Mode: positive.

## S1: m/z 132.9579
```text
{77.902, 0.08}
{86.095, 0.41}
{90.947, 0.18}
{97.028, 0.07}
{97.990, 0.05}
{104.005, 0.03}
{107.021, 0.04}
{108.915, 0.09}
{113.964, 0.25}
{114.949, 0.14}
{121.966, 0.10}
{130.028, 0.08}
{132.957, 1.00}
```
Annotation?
Reads as iron adduct ion (FeC2H5O3+). Confidence 0.97. RT = 14.2 min

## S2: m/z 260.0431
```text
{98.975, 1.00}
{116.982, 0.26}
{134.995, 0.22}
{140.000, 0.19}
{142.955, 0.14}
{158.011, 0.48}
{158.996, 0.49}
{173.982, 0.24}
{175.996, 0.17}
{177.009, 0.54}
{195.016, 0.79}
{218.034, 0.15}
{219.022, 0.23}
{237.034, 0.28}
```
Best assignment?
Reads as calcium adduct ion (CaC8H14NO6+). This scan alone may not settle the call. Confidence 0.92. RT = 14.3 min

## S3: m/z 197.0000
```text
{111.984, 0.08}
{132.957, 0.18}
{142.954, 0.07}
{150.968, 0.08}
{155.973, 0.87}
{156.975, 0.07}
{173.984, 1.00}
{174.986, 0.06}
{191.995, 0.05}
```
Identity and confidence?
Likely inorganic or metal-containing ion. Confidence 0.80. RT = 14.4 min

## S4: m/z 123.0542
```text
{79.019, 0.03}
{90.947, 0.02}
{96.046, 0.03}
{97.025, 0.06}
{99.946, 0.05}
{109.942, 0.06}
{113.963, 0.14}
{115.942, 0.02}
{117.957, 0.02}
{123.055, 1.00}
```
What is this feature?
Ion formula probably C6H7N2O+. RT = 14.4 min

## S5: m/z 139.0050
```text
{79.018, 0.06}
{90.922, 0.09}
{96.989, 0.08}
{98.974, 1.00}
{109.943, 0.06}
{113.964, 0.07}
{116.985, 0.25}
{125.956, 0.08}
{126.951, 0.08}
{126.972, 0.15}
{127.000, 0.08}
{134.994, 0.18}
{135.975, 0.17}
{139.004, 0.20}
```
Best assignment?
Ion formula probably C3H7O4S+. This scan alone may not settle the call. Confidence 0.70. RT = 14.5 min.
Candidates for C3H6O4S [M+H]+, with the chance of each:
- 0.06 4-methyl-1,3,2-dioxathiolane 2,2-dioxide, CC1COS(=O)(=O)O1
- 0.06 1,3,2-dioxathiane 2,2-dioxide, O=S1(=O)OCCCO1
- 0.88 none of these
Fragment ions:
- m/z 139.004 C3H7O4S+ (precursor)
- m/z 98.974 H3O4S+ (C3H4 lost)

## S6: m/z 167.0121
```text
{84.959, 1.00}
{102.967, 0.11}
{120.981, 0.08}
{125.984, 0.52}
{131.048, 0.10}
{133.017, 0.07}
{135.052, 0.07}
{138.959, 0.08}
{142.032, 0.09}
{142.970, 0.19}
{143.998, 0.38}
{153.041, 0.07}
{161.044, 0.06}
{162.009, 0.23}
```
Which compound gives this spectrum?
Likely inorganic or metal-containing ion. Confidence 0.80. RT = 14.5 min

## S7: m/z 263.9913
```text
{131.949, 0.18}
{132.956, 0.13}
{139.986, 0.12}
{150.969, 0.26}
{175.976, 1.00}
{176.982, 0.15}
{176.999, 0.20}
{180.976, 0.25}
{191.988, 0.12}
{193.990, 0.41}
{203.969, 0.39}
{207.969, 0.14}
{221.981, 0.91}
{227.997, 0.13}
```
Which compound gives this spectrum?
Losses from the precursor: C2H2O to 221.981, C2H4O2 to 203.969, C5H8O4 to 131.949. RT = 14.6 min

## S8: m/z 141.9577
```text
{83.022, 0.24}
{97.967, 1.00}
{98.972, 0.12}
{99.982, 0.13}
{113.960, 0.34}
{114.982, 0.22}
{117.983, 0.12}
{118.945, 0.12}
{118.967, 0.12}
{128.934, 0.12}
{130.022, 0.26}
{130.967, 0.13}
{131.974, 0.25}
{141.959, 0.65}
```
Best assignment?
Likely inorganic or metal-containing ion. This scan alone may not settle the call. Confidence 0.77. RT = 14.6 min

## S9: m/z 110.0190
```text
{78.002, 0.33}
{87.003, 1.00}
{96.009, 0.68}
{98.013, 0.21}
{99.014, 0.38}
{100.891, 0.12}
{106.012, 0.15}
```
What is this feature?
Reads as magnesium adduct ion (MgC2H7O2Na+). This scan alone may not settle the call. Confidence 0.79. RT = 14.6 min

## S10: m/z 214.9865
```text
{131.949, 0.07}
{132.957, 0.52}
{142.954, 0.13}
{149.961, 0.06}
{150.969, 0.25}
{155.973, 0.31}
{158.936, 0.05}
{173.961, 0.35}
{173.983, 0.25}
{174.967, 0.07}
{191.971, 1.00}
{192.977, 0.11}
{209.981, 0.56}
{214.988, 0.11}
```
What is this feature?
Likely inorganic or metal-containing ion. Confidence 0.80. RT = 14.7 min

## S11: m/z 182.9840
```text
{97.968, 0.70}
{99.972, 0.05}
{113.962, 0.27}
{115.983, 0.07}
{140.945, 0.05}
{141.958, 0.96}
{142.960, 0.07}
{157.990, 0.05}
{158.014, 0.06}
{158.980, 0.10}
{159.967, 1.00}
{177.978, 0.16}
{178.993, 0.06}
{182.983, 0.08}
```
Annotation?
Likely inorganic or metal-containing ion. Confidence 0.80. RT = 14.7 min

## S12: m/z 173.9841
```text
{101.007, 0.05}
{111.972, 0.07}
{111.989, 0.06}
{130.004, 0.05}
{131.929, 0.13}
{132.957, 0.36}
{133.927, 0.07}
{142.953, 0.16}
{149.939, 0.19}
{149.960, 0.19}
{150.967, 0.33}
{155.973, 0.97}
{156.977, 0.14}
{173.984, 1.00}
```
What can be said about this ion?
Likely inorganic or metal-containing ion. Confidence 0.80. RT = 14.7 min

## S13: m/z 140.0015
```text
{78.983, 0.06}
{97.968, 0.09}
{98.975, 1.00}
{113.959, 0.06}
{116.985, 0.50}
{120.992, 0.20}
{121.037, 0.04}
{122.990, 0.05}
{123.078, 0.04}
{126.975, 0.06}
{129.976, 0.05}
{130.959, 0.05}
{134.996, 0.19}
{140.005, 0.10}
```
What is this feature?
Likely inorganic or metal-containing ion. Confidence 0.80. RT = 14.7 min

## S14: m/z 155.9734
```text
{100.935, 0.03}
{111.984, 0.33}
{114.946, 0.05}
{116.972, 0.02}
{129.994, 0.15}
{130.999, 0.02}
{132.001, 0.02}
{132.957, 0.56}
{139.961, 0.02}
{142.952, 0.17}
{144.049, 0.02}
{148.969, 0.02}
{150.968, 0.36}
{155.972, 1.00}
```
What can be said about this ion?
Likely inorganic or metal-containing ion. Confidence 0.80. RT = 14.8 min

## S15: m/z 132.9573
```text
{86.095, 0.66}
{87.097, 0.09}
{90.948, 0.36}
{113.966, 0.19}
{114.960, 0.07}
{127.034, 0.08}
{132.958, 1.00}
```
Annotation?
Reads as iron adduct ion (FeC2H5O3+). This scan alone may not settle the call. Confidence 0.95. RT = 14.8 min

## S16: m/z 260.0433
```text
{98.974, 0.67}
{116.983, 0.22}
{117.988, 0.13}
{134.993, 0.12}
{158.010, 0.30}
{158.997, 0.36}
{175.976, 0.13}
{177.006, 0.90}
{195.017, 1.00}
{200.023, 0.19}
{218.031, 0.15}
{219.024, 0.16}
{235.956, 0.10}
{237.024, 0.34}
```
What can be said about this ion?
Reads as calcium adduct ion (CaC8H14NO6+). This scan alone may not settle the call. Confidence 0.93. RT = 14.9 min

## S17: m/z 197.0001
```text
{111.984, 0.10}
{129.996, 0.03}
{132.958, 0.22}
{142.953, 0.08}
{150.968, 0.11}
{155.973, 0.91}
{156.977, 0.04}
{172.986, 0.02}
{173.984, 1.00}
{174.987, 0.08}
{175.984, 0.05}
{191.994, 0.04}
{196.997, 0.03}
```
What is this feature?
Likely inorganic or metal-containing ion. Confidence 0.80. RT = 14.9 min

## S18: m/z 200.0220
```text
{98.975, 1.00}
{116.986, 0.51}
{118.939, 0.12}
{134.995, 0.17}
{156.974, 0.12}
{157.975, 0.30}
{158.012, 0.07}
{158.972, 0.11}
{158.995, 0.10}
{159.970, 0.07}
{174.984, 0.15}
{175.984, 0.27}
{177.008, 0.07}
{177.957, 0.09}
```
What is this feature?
Likely inorganic or metal-containing ion. Confidence 0.80. RT = 15.0 min

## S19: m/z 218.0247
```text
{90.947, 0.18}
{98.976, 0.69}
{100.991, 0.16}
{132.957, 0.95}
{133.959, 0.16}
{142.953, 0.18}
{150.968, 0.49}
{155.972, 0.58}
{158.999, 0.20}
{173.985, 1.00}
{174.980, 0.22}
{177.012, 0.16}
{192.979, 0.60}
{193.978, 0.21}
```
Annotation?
Likely inorganic or metal-containing ion. This scan alone may not settle the call. Confidence 0.78. RT = 15.0 min

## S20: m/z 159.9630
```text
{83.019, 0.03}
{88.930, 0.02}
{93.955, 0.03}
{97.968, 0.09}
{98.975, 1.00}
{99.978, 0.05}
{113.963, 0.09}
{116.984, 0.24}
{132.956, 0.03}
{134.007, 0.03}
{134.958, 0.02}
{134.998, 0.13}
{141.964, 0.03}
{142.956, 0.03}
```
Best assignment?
Likely inorganic or metal-containing ion. Confidence 0.80. RT = 15.0 min

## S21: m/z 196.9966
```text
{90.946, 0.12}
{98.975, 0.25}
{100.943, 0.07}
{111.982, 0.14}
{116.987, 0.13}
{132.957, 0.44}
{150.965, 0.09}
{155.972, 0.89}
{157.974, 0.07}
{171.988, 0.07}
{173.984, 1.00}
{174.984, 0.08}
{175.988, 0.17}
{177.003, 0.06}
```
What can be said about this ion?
Likely inorganic or metal-containing ion. Confidence 0.80. RT = 15.0 min

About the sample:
Mass spectrometer: maXis
Sample: run type: pooled QC
Project: CalTech murine model autism study
Tags: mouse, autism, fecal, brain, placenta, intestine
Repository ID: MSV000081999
